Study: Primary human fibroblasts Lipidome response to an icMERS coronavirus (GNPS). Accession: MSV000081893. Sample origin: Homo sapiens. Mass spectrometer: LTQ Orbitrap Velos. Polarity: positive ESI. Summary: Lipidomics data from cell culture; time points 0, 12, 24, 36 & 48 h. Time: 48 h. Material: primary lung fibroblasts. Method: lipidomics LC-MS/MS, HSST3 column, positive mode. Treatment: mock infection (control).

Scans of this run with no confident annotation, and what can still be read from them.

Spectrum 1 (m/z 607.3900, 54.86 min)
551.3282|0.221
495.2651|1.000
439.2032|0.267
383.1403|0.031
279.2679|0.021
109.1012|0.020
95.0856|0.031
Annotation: Likely formula C38H55O4P ([M+H]+, ion C38H56O4P+).
Ranked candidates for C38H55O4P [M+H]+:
- 0.16 CC(C)(C)c1ccc(OP(=O)(Oc2ccc(C(C)(C)C)cc2C(C)(C)C)Oc2ccc(C(C)(C)C)cc2C(C)(C)C)cc1 (in silico)
- 0.04 (2-tert-butylphenyl) bis(2,4-ditert-butylphenyl) phosphate, CC(C)(C)c1ccc(OP(=O)(Oc2ccccc2C(C)(C)C)Oc2ccc(C(C)(C)C)cc2C(C)(C)C)c(C(C)(C)C)c1
- 0.80 not listed
Fragment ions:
- 551.3282 C34H48O4P+
- 495.2651 C30H40O4P+
- 439.2032 C26H32O4P+

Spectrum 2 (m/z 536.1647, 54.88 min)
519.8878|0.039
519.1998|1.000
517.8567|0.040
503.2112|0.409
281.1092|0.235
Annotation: Likely siloxane background ion. This scan alone may not settle the call.

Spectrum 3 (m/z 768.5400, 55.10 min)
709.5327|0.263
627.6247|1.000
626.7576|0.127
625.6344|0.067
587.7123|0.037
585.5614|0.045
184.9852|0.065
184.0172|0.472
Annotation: Ion formula probably C46H74NO8+. Much of the strong signal is not assigned to this ion.

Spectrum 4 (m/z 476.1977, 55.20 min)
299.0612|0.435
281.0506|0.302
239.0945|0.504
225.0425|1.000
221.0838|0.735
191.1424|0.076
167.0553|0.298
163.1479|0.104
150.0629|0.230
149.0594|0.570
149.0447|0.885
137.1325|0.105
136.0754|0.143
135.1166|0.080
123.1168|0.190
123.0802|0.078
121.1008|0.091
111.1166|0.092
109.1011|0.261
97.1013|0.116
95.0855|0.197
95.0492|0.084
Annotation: Low-mass fragments fit 163.1479 C12H19+, 137.1325 C10H17+, 135.1166 C10H15+, 123.1168 C9H15+, 121.1008 C9H13+, 111.1166 C8H15+, 109.1011 C8H13+, 97.1013 C7H13+, 95.0855 C7H11+. No confident formula. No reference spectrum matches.

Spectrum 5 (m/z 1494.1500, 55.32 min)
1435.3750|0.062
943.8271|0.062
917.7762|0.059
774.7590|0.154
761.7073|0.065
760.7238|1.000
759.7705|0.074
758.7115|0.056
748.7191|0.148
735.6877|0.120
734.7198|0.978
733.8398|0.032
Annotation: Ion formula probably C80H164N2NaO16P2+. Another ion of the same compound would help confirm this. Much of the strong signal is not assigned to this ion.

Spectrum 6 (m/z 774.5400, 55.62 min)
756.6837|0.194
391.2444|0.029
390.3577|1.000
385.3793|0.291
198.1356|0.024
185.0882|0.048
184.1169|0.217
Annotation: Composition C45H77NO7P+; not identified further. This scan alone may not settle the call.
Fragment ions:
- 390.3577 C22H48NO4+

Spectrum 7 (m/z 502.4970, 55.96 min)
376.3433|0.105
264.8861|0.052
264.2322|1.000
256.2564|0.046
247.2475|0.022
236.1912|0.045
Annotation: Ion formula probably C34H64NO+.
Fragment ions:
- 264.2322 C17H30NO+

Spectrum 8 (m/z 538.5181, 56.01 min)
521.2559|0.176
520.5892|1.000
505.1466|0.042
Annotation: Ion formula probably C34H68NO3+. Much of the strong signal is not assigned to this ion.

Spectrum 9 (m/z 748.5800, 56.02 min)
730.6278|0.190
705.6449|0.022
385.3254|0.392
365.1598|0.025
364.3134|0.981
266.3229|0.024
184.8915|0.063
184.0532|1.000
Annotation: Tentative formulas, best first: C41H83NO8P+ (72% of fragment height). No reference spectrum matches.

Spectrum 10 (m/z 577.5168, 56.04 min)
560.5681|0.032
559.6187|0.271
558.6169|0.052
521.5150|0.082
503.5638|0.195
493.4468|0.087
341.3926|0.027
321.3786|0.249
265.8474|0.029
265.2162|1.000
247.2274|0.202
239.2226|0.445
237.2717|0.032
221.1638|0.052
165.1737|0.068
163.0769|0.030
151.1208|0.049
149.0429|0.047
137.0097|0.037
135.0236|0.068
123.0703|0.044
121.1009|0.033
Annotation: Likely formula C37H70O5 ([M+H-H2O]+, ion C37H69O4+). This scan alone may not settle the call.
Fragment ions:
- 265.2162 C17H29O2+
- 247.2274 C14H31O3+

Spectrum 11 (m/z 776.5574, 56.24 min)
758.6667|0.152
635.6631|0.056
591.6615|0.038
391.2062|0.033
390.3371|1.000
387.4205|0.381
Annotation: Composition C45H79NO7P+; not identified further. Likely class: Glycerophospholipids. This scan alone may not settle the call.
Fragment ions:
- 390.3371 C25H44NO2+

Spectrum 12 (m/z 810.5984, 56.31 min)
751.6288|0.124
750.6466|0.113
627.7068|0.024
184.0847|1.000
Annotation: Ion formula probably C46H85NO8P+. This scan alone may not settle the call.

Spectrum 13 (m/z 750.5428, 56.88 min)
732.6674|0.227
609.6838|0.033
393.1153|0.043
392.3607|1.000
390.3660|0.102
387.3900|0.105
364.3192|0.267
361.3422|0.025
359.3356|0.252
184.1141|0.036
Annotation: Composition C43H77NO7P+; not identified further. This scan alone may not settle the call. Much of the strong signal is not assigned to this ion.

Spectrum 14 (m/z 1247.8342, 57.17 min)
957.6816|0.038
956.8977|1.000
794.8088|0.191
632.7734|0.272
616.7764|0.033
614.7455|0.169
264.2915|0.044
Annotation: Likely formula C65H120N2O21 ([M+H-H2O]+, ion C65H119N2O20+). Likely class: Sphingolipids. This scan alone may not settle the call.
Ranked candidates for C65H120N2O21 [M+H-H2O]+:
- 0.43 GM3 d18:1/24:0, CCCCCCCCCCCCCC=CC(O)C(COC1OC(CO)C(OC2OC(CO)C(O)C(OC3(C(=O)O)CC(O)C(NC(C)=O)C(C(O)C(O)CO)O3)C2O)C(O)C1O)NC(=O)CCCCCCCCCCCCCCCCCCCCCCC
- 0.57 not listed
Fragment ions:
- 794.8088 C55H104NO+

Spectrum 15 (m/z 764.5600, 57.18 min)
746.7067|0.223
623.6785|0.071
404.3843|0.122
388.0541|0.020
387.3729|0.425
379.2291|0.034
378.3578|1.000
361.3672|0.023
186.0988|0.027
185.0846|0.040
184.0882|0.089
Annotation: Composition C44H79NO7P+; not identified further. This scan alone may not settle the call. Much of the strong signal is not assigned to this ion.
